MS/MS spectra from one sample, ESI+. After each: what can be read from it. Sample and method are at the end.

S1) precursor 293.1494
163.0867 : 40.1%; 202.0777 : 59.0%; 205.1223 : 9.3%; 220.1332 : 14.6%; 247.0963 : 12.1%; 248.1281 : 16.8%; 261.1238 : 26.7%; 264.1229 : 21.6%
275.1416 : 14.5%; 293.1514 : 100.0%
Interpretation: Neutral losses: CH4O to 261.1238, CH3NO to 248.1281. No confident formula. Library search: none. Retention time: 3.8 min.

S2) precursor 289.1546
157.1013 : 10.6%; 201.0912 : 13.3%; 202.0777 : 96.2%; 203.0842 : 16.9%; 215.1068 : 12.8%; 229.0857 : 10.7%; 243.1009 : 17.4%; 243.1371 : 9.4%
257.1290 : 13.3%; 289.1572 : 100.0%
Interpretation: Neutral losses: CH4O to 257.1290. Ranked ion formulas (unconfirmed): C16H21N2O3+ (score 0.68, explains 68%). If right, neutral C16H20N2O3, [M+H]+. Assuming C16H21N2O3+: fragments: 257.1290 C15H17N2O2+, 243.1009 C15H15O3+, 229.0857 C14H13O3+, 215.1068 C14H15O2+, 201.0912 C13H13O2+, 157.1013 C12H13+. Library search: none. Retention time: 3.8 min.

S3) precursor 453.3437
114.0914 : 10.8% "C6H12NO+"; 202.0777 : 79.2%; 203.0840 : 14.6%; 209.1648 : 11.2% "C12H21N2O+"; 322.2491 : 17.1% "C18H32N3O2+"; 407.1371 : 9.8%; 435.1296 : 15.2%; 435.1793 : 12.4%
435.3332 : 46.7% "C24H43N4O3+"; 453.3434 : 100.0% "C24H45N4O4+ (precursor)"
Interpretation: Tentatively O=C1CCCCCNC(=O)CCCCCNC(=O)CCCCCNC(=O)CCCCCN1 or a related isomer (C24H44N4O4, [M+H]+). Retention time: 3.8 min.
Structure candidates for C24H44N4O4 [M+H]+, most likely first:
O=C1CCCCCNC(=O)CCCCCNC(=O)CCCCCNC(=O)CCCCCN1: 0.16
other: 0.84

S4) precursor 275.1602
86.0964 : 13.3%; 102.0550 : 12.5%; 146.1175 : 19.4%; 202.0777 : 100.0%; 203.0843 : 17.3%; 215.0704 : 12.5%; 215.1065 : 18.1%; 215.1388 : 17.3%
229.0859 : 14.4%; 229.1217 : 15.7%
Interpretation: The ion is C12H23N2O5+. This scan alone may not settle the call. Retention time: 3.8 min.

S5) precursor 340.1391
88.0393 : 19.5% "C3H6NO2+"; 202.0777 : 66.3%; 248.0911 : 25.2% "C13H14NO4+"; 266.1022 : 54.3% "C13H16NO5+"; 280.1180 : 18.9% "C14H18NO5+"; 294.1701 : 100.0%; 308.1127 : 31.9% "C15H18NO6+"; 322.1283 : 39.8% "C16H20NO6+"
322.1655 : 18.5%; 340.1393 : 96.5% "C16H22NO7+ (precursor)"
Interpretation: The ion is C16H22NO7+. Retention time: 3.9 min.

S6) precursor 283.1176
163.0756 : 40.7% "C10H11O2+"; 191.0707 : 19.0% "C11H11O3+"; 202.0777 : 100.0%; 203.0832 : 19.1%; 205.0861 : 47.3% "C12H13O3+"; 209.0809 : 32.7% "C11H13O4+"; 233.0806 : 39.9% "C13H13O4+"; 251.0910 : 67.8% "C13H15O5+"
265.1068 : 23.9% "C14H17O5+"; 283.1165 : 45.8% "C14H19O6+ (precursor)"
Interpretation: Ion C14H19O6+, likely [M+H]+ of C14H18O6; structure open. Retention time: 3.9 min.

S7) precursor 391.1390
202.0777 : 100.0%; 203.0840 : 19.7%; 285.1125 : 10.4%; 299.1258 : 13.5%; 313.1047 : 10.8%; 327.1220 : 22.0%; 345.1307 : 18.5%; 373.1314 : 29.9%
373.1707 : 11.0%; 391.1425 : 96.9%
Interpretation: Neutral losses: CH2O2 + H2O to 327.1220. Ranked ion formulas (unconfirmed): C12H29N2O8P2+ (score 0.21, explains 72%). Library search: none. Retention time: 3.9 min.

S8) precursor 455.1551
202.0777 : 100.0%; 203.0852 : 22.5%; 359.1127 : 8.1% "C19H19O7+"; 391.1043 : 8.1%; 391.1396 : 13.0% "C20H23O8+"; 395.1370 : 7.9%; 405.1233 : 8.5%; 419.1349 : 16.3%
437.1505 : 18.0%; 455.1493 : 35.6% "C21H27O11+ (precursor)"
Interpretation: Tentative composition C21H27O11+. Retention time: 3.9 min.

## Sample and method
Listed for the study as a whole: Synechococcus, environmental samples
Mass spectrometer: Orbitrap Exploris 480
This injection: method: Pos mode, MS2, Orbitrap Exploris 480, C18; material: marine DOM extract only
Data set: DOM Interlab Ring Trial LCMS - Lab 26
